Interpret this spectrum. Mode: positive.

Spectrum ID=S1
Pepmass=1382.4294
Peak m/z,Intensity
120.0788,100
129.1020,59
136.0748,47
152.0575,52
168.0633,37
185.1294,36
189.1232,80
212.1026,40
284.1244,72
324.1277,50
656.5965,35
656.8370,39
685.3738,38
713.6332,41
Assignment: Tentative composition C68H70Cl2N11O17+. Retention 6.9 min.
Peak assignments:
189.1232 = C8H17N2O3+
152.0575 = C4H11ClN3O+
136.0748 = C8H10NO+

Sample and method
Sample origin: Homo sapiens
Instrument: maXis
Material: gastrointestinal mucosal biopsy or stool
Method: aqueous extract, maXis
Project: Human dataset
